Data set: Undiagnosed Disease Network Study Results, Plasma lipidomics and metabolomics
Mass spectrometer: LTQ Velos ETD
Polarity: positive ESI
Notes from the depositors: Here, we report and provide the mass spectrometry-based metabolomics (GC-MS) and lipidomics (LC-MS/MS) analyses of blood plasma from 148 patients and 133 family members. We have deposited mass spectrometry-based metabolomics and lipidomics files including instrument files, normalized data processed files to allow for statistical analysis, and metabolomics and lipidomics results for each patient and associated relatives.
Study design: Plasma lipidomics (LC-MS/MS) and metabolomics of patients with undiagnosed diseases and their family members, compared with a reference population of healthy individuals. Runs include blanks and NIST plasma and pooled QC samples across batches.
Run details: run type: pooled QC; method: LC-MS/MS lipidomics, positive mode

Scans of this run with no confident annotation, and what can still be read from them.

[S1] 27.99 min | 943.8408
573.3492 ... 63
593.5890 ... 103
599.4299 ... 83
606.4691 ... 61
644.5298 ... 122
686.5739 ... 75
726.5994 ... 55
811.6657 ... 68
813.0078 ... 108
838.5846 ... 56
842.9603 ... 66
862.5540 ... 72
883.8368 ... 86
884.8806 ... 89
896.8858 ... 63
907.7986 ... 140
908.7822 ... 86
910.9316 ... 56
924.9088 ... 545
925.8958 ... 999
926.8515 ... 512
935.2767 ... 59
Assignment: Ion formula probably C59H111N2O6+. Another ion of the same compound would help confirm this. Some main peaks are unassigned, so the spectrum may be mixed.

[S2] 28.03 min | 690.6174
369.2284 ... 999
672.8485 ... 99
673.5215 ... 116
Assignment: Ion formula probably C47H80NO2+. A better scan would help confirm this. Some main peaks are unassigned, so the spectrum may be mixed.

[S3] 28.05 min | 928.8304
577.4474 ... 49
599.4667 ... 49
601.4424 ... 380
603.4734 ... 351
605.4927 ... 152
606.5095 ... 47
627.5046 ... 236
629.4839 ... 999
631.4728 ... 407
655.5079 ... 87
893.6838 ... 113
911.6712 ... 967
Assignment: Ion formula probably C59H110NO6+. Some main peaks are unassigned, so the spectrum may be mixed.

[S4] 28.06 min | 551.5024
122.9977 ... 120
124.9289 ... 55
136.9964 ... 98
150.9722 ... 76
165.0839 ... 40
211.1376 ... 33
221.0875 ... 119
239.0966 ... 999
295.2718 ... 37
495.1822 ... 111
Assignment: Ion formula C35H67O4+; adduct and structure open. A better scan would help confirm this. Some main peaks are unassigned, so the spectrum may be mixed.

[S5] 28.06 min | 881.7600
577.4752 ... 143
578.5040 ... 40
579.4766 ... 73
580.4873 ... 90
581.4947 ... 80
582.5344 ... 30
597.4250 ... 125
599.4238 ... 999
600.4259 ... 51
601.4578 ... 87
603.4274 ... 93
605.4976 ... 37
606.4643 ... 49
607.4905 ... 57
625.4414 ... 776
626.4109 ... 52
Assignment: Ion formula probably C55H102NaO6+. A better scan would help confirm this.

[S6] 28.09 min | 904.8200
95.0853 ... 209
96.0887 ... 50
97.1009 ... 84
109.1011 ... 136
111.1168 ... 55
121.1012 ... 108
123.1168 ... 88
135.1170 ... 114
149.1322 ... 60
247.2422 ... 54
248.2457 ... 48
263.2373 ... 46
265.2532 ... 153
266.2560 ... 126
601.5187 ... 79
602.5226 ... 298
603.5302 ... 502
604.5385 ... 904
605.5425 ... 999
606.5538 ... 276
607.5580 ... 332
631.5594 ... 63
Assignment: Ion formula probably C57H108NO6+. What was isolated is the M+2 isotope of that ion.

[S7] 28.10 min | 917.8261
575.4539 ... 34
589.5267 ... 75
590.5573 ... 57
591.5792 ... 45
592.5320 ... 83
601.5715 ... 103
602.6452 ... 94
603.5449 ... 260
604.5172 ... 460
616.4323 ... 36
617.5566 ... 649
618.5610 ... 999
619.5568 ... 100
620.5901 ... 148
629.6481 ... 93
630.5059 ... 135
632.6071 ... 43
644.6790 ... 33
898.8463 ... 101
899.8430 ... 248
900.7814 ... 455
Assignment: Ion formula probably C57H109N2O6+. A better scan would help confirm this.

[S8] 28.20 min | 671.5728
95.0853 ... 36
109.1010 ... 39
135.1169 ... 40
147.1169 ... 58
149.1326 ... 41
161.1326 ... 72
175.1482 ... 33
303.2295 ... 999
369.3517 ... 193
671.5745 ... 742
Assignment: Tentatively the lipid CE 18:2 (C45H76O2, [M+Na]+).
Peaks: 147.1169 C11H15+; 149.1326 C11H17+; 161.1326 C12H17+; 303.2295 C18H32NaO2+; 369.3517 C27H45+; 671.5745 C45H76NaO2+ (precursor)

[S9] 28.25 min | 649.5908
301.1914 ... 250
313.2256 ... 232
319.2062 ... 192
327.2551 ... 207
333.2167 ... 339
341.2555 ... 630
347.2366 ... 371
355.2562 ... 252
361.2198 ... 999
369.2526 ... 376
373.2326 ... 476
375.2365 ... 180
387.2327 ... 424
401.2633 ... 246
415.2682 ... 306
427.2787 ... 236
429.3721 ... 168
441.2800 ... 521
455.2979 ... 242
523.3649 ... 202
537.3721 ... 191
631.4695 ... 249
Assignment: Ion formula probably C45H77O2+. A better scan would help confirm this. Some main peaks are unassigned, so the spectrum may be mixed.

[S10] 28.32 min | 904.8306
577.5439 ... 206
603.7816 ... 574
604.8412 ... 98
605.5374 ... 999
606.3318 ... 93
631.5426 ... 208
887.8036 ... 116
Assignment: Ion formula probably C57H110NO6+. Likely class: Glycerolipids.
Peaks: 605.5374 C38H71NO4+•; 887.8036 C57H107O6+ (loss of NH3)

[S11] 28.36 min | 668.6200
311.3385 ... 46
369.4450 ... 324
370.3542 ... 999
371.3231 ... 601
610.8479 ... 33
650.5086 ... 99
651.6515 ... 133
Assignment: Ion formula probably C41H82NO5+. A better scan would help confirm this.

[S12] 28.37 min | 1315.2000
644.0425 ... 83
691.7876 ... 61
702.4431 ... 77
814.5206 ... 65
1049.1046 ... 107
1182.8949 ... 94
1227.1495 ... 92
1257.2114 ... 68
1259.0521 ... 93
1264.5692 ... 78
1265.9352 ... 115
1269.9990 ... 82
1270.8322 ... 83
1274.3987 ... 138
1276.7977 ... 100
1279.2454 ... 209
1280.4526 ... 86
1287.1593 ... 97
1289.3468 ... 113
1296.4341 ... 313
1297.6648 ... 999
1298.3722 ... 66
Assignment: Ion formula probably C90H156NO4+. Another ion of the same compound would help confirm this.

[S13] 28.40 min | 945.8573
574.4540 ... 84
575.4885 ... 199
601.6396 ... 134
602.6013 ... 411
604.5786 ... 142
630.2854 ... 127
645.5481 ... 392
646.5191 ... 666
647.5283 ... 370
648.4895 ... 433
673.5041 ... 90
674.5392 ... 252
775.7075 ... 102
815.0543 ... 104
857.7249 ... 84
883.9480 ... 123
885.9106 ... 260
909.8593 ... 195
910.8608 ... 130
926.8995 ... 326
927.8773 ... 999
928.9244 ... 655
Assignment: Ion formula probably C59H113N2O6+. Another ion of the same compound would help confirm this.

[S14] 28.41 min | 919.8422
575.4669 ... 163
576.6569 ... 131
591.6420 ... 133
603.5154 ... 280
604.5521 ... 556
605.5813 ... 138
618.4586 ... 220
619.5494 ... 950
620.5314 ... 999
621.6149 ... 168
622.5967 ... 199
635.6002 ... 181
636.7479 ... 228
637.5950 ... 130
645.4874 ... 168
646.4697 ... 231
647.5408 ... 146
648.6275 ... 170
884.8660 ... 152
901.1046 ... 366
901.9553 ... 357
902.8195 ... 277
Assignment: Ion formula probably C57H111N2O6+. Another ion of the same compound would help confirm this.

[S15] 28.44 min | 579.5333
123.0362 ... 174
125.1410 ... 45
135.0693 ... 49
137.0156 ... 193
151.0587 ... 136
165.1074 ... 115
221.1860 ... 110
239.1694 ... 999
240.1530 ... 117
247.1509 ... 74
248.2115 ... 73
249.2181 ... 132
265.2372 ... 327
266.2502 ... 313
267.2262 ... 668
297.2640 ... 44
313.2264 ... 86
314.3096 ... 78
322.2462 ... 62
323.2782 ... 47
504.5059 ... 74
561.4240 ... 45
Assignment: Ion formula C37H71O4+; adduct and structure open. A better scan would help confirm this. Some main peaks are unassigned, so the spectrum may be mixed.

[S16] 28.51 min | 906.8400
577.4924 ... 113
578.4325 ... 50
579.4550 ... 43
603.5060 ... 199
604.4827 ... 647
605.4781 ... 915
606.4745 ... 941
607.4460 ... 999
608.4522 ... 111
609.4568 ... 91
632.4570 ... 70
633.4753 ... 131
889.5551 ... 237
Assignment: Ion formula probably C57H110NO6+. What was isolated is the M+2 isotope of that ion.

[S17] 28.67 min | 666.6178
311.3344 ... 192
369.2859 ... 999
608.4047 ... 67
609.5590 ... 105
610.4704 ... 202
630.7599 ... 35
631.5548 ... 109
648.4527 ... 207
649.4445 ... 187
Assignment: Ion formula probably C45H80NO2+. A better scan would help confirm this. Some main peaks are unassigned, so the spectrum may be mixed.

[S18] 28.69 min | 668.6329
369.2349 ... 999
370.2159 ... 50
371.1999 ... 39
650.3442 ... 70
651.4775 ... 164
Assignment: Ion formula probably C45H82NO2+. A better scan would help confirm this. Some main peaks are unassigned, so the spectrum may be mixed.

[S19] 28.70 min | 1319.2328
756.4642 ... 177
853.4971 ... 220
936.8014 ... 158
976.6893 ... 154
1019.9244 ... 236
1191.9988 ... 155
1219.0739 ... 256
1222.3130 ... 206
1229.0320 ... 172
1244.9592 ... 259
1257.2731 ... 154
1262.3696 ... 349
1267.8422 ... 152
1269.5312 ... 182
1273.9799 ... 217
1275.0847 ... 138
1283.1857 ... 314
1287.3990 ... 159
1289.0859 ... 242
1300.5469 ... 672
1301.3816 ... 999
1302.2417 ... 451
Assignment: Ion formula C90H160NO4+; adduct and structure open. Another ion of the same compound would help confirm this.

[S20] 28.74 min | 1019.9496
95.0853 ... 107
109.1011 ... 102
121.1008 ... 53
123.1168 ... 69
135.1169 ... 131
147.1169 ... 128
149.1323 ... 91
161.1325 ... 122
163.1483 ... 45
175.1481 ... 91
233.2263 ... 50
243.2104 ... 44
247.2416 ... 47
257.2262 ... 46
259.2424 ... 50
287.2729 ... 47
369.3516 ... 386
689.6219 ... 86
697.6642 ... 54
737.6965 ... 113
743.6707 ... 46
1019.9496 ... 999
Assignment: Likely formula C72H122O2 ([M+H]+, ion C72H123O2+). A better scan would help confirm this.
Possible structures for C72H122O2 [M+H]+ (probability): CC(C)CCCC(C)C1CCC2C3CC=C4CC(CCCCCCCCC=CCCCCCCCC(=O)OC5CCC6(C)C(=CCC7C6CCC6(C)C(C(C)CCCC(C)C)CCC76)C5)CCC4(C)C3CCC12C, p=0.25; not listed, p=0.75
Peaks: 95.0853 C7H11+; 109.1011 C8H13+; 121.1008 C9H13+; 123.1168 C9H15+; 135.1169 C10H15+; 147.1169 C11H15+; 149.1323 C11H17+; 161.1325 C12H17+; 163.1483 C12H19+; 175.1481 C13H19+; 233.2263 C17H29+; 243.2104 C18H27+; 247.2416 C18H31+; 257.2262 C19H29+; 259.2424 C19H31+; 287.2729 C21H35+; 369.3516 C27H45+; 689.6219 C48H81O2+; 697.6642 C51H85+; 737.6965 C54H89+; 743.6707 C52H87O2+; 1019.9496 C72H123O2+ (precursor)

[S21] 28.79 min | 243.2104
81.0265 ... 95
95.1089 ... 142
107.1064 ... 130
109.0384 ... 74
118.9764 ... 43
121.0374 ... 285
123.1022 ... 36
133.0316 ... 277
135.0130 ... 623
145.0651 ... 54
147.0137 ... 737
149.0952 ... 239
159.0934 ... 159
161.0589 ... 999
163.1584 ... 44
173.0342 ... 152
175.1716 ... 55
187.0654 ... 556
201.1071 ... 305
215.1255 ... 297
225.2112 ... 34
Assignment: Ion formula C18H27+; adduct and structure open. A better scan would help confirm this. Some main peaks are unassigned, so the spectrum may be mixed.

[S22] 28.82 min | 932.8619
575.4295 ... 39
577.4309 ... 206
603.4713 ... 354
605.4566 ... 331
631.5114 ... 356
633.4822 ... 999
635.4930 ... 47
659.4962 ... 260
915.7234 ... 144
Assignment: Ion formula probably C59H114NO6+. A better scan would help confirm this. Some main peaks are unassigned, so the spectrum may be mixed.
